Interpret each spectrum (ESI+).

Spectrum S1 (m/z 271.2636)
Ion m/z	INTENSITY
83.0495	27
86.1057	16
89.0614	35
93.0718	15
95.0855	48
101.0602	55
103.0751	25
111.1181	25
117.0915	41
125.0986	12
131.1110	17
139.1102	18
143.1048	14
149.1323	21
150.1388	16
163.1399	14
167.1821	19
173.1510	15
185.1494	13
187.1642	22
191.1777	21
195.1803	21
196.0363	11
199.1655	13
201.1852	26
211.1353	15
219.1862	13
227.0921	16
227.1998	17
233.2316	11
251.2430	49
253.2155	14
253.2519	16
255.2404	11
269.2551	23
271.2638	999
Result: Best ion formula, uncertain: C17H35O2+. Retention time: 7.9 min.

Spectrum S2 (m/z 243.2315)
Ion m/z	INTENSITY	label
103.0740	21	C5H11O2+
135.1196	20
150.0428	21
173.1502	23
177.1566	18
181.1610	22
195.1886	21
196.1779	22
197.1534	25
207.1408	21
215.2002	458	C13H27O2+
216.2006	31
233.2135	47
234.2243	21
243.2321	999	C15H31O2+ (precursor)
Result: Ion C15H31O2+, likely [M+H]+ of C15H30O2; structure open. Class: Fatty Acyls. This scan alone may not settle the call. Confidence 0.82. Retention time: 7.9 min.
Candidates for C15H30O2 [M+H]+, with the chance of each: 0.19 Methyl tetradecanoate, CCCCCCCCCCCCCC(=O)OC; 0.07 Ethyl tridecanoate, CCCCCCCCCCCCC(=O)OCC; 0.03 propionyl dodecanoate, CCCCCCCCCCCC(=O)OCCC; 0.71 other

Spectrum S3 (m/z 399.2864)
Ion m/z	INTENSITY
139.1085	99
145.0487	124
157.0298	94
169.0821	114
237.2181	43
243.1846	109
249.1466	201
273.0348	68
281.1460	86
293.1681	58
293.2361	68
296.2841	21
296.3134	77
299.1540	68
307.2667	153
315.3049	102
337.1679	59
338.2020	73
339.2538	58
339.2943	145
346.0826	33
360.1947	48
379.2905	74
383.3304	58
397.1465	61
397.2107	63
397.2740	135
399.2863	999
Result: Best ion formula, uncertain: C24H40NaO3+. Another ion of the same compound would help confirm this. Retention time: 7.9 min.

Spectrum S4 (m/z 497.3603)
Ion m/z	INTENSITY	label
139.0784	70
153.1581	68
164.0870	49
193.0846	40
213.1083	55	C9H18NaO4+
223.0888	53
229.2087	88
231.1627	49
233.1428	56
235.0844	48
243.2222	81
244.2295	69
255.2292	42
263.1654	37	C16H23O3+
277.1767	48	C15H26NaO3+
297.1162	38
321.1295	57
327.1066	37
349.2039	37
357.2754	44
364.1932	43
365.1543	47
369.1855	67
379.2616	63	C24H36NaO2+
381.2760	619	C24H38NaO2+
382.2750	188
393.2857	58
400.2827	39
413.3153	58
423.2772	73
439.3146	138	C27H44NaO3+
440.3454	36
481.3683	36
482.3987	43
495.3505	108
497.3621	999	C30H50NaO4+ (precursor)
Result: Ion C30H50NaO4+, likely [M+Na]+ of C30H50O4; structure open. This scan alone may not settle the call. Confidence 0.88. Retention time: 7.9 min.

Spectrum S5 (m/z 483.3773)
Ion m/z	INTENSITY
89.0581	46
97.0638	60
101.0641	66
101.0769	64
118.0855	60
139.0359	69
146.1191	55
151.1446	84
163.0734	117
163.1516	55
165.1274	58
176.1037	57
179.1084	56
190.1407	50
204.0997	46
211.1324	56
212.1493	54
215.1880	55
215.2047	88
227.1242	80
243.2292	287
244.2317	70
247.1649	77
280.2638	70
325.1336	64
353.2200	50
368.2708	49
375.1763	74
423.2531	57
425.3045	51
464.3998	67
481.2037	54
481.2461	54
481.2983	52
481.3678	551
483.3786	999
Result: Best ion formula, uncertain: C30H52NaO3+. This scan alone may not settle the call. Retention time: 7.9 min.

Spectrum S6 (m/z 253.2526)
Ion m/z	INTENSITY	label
83.0848	458	C6H11+
84.0888	400
95.0857	999	C7H11+
109.1014	468	C8H13+
110.0684	361
137.0546	73
179.0721	190
194.0892	171
209.2087	58
223.2022	746
Result: Best ion formula, uncertain: C17H33O+. Confidence 0.73. Retention time: 8.0 min.
Candidates for C17H32O [M+H]+, with the chance of each: 0.26 9-Cycloheptadecen-1-ol, OC1CCCCCCCC=CCCCCCCC1; 0.06 15-Methylhexadec-10-en-2-one, CC(=O)CCCCCCCC=CCCCC(C)C; 0.06 2,6,8,12-Tetramethyl-2,4-tridecadien-1-ol, CC(=CC=CC(C)CC(C)CCCC(C)C)CO; 0.04 4-(4-pentylcyclohexyl)cyclohexan-1-ol, CCCCCC1CCC(C2CCC(O)CC2)CC1; 0.58 other

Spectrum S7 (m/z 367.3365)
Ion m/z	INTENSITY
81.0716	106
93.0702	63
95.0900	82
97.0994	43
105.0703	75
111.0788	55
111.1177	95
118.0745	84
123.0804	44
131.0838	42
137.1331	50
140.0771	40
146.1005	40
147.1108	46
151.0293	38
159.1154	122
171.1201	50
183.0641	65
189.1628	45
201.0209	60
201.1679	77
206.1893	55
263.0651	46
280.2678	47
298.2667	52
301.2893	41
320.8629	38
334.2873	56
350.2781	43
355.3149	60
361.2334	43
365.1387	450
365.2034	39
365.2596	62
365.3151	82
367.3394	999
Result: Low-mass fragments fit 137.1331 C10H17+, 111.1177 C8H15+, 105.0703 C8H9+, 93.0702 C7H9+. No confident formula. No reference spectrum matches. Retention time: 8.0 min.

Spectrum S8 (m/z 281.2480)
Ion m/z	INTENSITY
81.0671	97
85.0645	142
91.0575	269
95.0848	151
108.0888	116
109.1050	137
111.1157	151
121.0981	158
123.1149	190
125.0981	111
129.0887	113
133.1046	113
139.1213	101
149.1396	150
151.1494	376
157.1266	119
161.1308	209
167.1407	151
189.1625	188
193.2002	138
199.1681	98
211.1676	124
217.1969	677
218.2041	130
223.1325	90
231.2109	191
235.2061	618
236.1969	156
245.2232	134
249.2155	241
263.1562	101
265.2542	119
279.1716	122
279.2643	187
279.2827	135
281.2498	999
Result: Precursor loses C2H6O to 235.2061. Low-mass fragments fit 111.1157 C8H15+. No confident formula. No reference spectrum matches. Retention time: 8.0 min.

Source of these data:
Organism: Homo sapiens
Mass spectrometer: maXis
Preparation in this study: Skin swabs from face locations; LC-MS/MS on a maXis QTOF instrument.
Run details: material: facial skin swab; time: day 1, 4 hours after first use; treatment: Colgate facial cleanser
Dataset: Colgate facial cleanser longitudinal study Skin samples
